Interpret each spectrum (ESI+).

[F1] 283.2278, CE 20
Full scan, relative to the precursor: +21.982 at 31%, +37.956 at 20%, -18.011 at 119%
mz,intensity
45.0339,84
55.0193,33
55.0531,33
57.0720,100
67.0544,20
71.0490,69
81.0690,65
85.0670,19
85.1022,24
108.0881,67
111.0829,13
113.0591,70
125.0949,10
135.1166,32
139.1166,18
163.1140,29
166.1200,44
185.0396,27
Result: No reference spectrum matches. No confident formula. Low-mass fragments fit 85.1022 C6H13+, 55.0531 C4H7+, 55.0193 C3H3O+, 45.0339 C2H5O+. RT = 1.2 min

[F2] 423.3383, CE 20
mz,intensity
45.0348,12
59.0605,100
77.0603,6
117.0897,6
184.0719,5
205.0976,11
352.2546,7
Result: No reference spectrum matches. No confident formula. Low-mass fragments fit 77.0603 C3H9O2+, 59.0605 C2H7N2+, 45.0348 C2H5O+. RT = 2.6 min

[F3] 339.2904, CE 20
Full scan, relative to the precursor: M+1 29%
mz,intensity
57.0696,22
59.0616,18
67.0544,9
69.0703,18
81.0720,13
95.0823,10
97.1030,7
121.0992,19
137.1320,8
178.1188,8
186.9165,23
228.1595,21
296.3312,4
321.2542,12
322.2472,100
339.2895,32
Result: Tentative composition C21H39O3+. This spectrum alone may not be enough to confirm it. RT = 2.4 min

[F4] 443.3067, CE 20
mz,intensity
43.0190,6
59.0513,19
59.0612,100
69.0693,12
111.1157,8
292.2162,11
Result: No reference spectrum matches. No confident formula. Low-mass fragments fit 111.1157 C8H15+, 69.0693 C5H9+, 59.0612 C2H7N2+, 43.0190 C2H3O+. RT = 2.8 min

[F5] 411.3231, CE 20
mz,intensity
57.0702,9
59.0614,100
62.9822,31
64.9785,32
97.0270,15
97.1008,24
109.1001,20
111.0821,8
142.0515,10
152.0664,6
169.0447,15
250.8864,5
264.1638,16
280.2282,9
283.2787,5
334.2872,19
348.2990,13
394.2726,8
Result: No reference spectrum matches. No confident formula. Low-mass fragments fit 111.0821 C7H11O+, 97.1008 C7H13+, 59.0614 C2H7N2+, 57.0702 C4H9+. RT = 2.6 min

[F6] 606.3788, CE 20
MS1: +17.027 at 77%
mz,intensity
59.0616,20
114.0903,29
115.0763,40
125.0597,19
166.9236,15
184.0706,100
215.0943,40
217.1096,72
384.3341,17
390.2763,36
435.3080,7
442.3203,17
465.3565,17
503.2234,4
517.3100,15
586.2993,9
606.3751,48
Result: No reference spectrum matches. No confident formula. Neutral losses: C2H8NO4P to 465.3565. Low-mass fragments fit 59.0616 C2H7N2+. RT = 2.6 min

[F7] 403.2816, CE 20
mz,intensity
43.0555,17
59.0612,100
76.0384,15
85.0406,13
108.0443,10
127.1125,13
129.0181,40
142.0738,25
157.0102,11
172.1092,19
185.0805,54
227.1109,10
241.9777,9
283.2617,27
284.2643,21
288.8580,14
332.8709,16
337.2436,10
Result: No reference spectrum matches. No confident formula. Low-mass fragments fit 85.0406 C3H5N2O+, 76.0384 C2H6NO2+, 59.0612 C2H7N2+, 43.0555 C3H7+. The spectrum may be mixed. RT = 1.0 min

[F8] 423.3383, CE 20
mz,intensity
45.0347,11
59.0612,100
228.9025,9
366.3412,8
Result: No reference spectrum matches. Candidate ion formulas, none certain: C28H43N2O+ (score 0.28, explains 58%). Low-mass fragments fit 59.0612 C2H7N2+, 45.0347 C2H5O+. RT = 2.9 min

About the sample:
Species named by the depositors: Mesocricetus auratus
MS platform: Agilent 6545 QTOF
Sample: chromatography: Reversed phase; Agilent InfinityLab Poroshell 120 EC-C18 (100 x 3mm,2.7um); material: Brain
Data set: Advanced Lipidomics Using UHPLC-ESI-QTOF-MS/MS Reveals Novel Lipids in Hibernating Syrian Hamsters
